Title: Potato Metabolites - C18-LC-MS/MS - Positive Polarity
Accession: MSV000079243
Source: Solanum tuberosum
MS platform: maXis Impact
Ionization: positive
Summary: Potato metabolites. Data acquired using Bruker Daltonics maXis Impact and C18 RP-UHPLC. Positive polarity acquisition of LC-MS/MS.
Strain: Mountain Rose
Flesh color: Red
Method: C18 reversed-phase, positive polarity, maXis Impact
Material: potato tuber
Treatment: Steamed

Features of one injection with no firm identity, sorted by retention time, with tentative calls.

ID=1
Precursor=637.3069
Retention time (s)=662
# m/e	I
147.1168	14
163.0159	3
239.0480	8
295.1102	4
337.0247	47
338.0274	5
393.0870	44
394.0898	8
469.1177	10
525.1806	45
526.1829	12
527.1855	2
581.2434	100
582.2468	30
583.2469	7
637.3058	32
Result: Tentative composition C33H51O8P2+. Confidence 0.58.
Peak assignments: 637.3058 = C33H51O8P2+ (precursor); 581.2434 = C29H43O8P2+ (loss of C4H8); 525.1806 = C25H35O8P2+ (loss of C8H16); 469.1177 = C21H27O8P2+ (loss of C12H24); 393.0870 = C15H23O8P2+; 147.1168 = C11H15+
Ranked candidates for C33H50O8P2 [M+H]+: CC(C)(C)c1ccc(OP2(=O)OCC3(CO2)COP(=O)(Oc2ccc(C(C)(C)C)cc2C(C)(C)C)OC3)c(C(C)(C)C)c1, p=0.47; none of these, p=0.53

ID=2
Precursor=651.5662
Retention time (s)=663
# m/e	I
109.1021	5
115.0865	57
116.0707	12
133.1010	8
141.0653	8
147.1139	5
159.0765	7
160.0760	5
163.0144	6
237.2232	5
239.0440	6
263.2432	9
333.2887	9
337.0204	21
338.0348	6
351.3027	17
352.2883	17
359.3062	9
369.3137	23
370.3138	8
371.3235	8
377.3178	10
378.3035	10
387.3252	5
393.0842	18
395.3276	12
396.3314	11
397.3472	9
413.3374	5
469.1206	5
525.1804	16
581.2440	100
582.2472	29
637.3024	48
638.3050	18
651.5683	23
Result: The ion is C39H75N2O5+. This scan alone may not settle the call. Some main peaks are unassigned, so the spectrum may be mixed.

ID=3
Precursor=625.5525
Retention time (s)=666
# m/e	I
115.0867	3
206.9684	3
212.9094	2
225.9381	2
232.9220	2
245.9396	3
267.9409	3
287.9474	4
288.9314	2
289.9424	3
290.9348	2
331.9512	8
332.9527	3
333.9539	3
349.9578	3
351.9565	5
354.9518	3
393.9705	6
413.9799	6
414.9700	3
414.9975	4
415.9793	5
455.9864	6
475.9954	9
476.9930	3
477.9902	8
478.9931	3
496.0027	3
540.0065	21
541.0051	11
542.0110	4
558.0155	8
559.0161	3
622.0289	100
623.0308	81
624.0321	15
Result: The ion is C37H73N2O5+. Some main peaks are unassigned, so the spectrum may be mixed.

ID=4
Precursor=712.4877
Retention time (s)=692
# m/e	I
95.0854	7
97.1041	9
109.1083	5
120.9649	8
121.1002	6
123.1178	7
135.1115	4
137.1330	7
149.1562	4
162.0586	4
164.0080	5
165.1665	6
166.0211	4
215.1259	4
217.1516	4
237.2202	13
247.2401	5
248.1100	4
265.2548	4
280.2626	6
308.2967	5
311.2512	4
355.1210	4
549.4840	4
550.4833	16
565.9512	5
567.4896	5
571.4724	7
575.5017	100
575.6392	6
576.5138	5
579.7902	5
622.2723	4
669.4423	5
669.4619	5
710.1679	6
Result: A weak lead: PE 34:4, C39H70NO8P, [M+H]+. This scan alone may not settle the call. Confidence 0.68.
Peak assignments: 575.5017 = C37H67O4+ (loss of C2H4NO4P); 571.4724 = C37H63O4+ (loss of C2H8NO4P); 567.4896 = C35H68O3P+ (loss of C4H3NO5); 550.4833 = C34H64NO4+ (loss of C5H7O4P); 549.4840 = C35H65O4+ (loss of C4H6NO4P); 280.2626 = C18H34NO+; 237.2202 = C16H29O+; 137.1330 = C10H17+; 121.1002 = C9H13+; 95.0854 = C7H11+

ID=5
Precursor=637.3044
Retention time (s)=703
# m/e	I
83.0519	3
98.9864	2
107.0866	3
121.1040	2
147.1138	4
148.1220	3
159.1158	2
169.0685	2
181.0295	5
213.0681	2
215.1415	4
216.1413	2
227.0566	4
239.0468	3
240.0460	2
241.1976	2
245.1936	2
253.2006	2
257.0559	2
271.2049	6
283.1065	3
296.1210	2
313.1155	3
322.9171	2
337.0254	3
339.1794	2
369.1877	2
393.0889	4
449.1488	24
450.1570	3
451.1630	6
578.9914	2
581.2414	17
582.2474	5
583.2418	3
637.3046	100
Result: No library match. No formula scored well. Precursor loses C4H8 to 581.2414. By mass alone: 159.1158 C12H15+.

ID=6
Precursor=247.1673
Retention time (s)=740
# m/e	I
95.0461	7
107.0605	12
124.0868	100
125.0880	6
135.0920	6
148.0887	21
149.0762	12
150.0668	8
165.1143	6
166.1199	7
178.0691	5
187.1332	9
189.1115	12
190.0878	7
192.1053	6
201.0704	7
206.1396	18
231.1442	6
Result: Tentative composition C12H19N6+. This scan alone may not settle the call. Confidence 0.85.
Peak assignments: 206.1396 = C10H16N5+ (loss of C2H3N); 135.0920 = C8H11N2+ (loss of C4H8N4); 124.0868 = C6H10N3+ (loss of C6H9N3); 107.0605 = C6H7N2+ (loss of C6H12N4)

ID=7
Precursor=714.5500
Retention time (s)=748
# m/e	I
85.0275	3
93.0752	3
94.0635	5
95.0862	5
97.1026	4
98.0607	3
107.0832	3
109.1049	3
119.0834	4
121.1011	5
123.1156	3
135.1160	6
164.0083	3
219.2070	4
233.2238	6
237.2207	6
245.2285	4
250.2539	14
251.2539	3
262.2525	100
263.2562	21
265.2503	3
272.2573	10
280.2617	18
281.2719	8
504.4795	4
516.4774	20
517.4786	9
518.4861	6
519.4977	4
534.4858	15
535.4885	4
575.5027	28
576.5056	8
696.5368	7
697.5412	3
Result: A weak lead: HexCer 34:2;O3, C40H75NO9, [M+H]+. Confidence 0.51.
Peak assignments: 696.5368 = C40H74NO8+ (loss of H2O); 575.5027 = C37H67O4+ (loss of C3H9NO5); 534.4858 = C34H64NO3+ (loss of C6H12O6); 516.4774 = C34H62NO2+ (loss of C6H14O7); 504.4795 = C33H62NO2+; 280.2617 = C18H34NO+; 272.2573 = C16H34NO2+; 262.2525 = C18H32N+; 250.2539 = C17H32N+; 237.2207 = C16H29O+; 135.1160 = C10H15+; 121.1011 = C9H13+; 95.0862 = C7H11+

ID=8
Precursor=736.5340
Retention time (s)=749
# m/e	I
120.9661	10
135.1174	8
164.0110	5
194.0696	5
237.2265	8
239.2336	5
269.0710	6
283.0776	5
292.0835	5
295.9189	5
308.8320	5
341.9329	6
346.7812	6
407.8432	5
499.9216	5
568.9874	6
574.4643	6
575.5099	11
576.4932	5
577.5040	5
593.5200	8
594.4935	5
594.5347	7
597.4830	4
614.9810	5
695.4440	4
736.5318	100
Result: Tentative composition C40H75NNaO9+. Another ion of the same compound would help confirm this.

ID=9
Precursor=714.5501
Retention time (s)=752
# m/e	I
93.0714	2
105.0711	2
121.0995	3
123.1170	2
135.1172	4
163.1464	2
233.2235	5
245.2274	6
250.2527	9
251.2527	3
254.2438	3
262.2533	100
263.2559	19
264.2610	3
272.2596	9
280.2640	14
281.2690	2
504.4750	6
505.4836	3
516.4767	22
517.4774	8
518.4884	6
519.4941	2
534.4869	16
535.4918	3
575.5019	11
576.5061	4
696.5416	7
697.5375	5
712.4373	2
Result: A weak lead: HexCer 34:2;O3, C40H75NO9, [M+H]+. Confidence 0.52.
Peak assignments: 696.5416 = C40H74NO8+ (loss of H2O); 575.5019 = C37H67O4+ (loss of C3H9NO5); 534.4869 = C34H64NO3+ (loss of C6H12O6); 516.4767 = C34H62NO2+ (loss of C6H14O7); 504.4750 = C33H62NO2+; 280.2640 = C18H34NO+; 272.2596 = C16H34NO2+; 262.2533 = C18H32N+; 250.2527 = C17H32N+; 245.2274 = C18H29+

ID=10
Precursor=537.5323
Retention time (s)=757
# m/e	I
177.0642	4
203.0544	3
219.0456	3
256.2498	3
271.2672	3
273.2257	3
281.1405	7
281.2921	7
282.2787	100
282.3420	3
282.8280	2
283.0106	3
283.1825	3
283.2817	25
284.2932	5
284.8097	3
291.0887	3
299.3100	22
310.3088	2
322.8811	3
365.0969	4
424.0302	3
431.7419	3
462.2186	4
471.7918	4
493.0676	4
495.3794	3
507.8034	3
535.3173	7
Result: Likely formula C34H68N2O2 ([M+H]+, ion C34H69N2O2+). This scan alone may not settle the call. Confidence 0.79.
Peak assignments: 284.2932 = C18H38NO+; 282.2787 = C18H36NO+
Ranked candidates for C34H68N2O2 [M+H]+: N-[2-(hexadecanoylamino)ethyl]hexadecanamide, CCCCCCCCCCCCCCCC(=O)NCCNC(=O)CCCCCCCCCCCCCCC, p=0.33; 2-hexyl-N-[2-(2-hexyldecanoylamino)ethyl]decanamide, CCCCCCCCC(CCCCCC)C(=O)NCCNC(=O)C(CCCCCC)CCCCCCCC, p=0.04; none of these, p=0.63

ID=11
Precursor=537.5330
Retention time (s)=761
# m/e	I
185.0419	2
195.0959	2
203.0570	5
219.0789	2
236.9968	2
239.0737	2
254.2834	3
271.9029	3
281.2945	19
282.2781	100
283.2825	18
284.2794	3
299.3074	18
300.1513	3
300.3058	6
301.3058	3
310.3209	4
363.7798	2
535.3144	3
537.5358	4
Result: Likely formula C34H68N2O2 ([M+H]+, ion C34H69N2O2+). This scan alone may not settle the call. Confidence 0.86.
Peak assignments: 537.5358 = C34H69N2O2+ (precursor); 282.2781 = C18H36NO+; 281.2945 = C18H37N2+
Ranked candidates for C34H68N2O2 [M+H]+: N-[2-(hexadecanoylamino)ethyl]hexadecanamide, CCCCCCCCCCCCCCCC(=O)NCCNC(=O)CCCCCCCCCCCCCCC, p=0.37; 2-hexyl-N-[2-(2-hexyldecanoylamino)ethyl]decanamide, CCCCCCCCC(CCCCCC)C(=O)NCCNC(=O)C(CCCCCC)CCCCCCCC, p=0.05; none of these, p=0.58

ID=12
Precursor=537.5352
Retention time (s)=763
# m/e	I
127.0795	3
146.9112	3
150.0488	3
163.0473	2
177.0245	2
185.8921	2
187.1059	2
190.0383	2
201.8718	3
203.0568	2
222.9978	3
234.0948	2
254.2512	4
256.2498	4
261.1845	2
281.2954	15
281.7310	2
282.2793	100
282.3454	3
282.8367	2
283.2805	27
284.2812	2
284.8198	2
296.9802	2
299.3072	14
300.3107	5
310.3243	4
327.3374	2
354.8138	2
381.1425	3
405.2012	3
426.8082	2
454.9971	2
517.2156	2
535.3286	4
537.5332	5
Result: Likely formula C34H68N2O2 ([M+H]+, ion C34H69N2O2+). This scan alone may not settle the call. Confidence 0.86.
Peak assignments: 537.5332 = C34H69N2O2+ (precursor); 282.2793 = C18H36NO+; 281.2954 = C18H37N2+
Ranked candidates for C34H68N2O2 [M+H]+: N-[2-(hexadecanoylamino)ethyl]hexadecanamide, CCCCCCCCCCCCCCCC(=O)NCCNC(=O)CCCCCCCCCCCCCCC, p=0.37; 2-hexyl-N-[2-(2-hexyldecanoylamino)ethyl]decanamide, CCCCCCCCC(CCCCCC)C(=O)NCCNC(=O)C(CCCCCC)CCCCCCCC, p=0.05; none of these, p=0.58
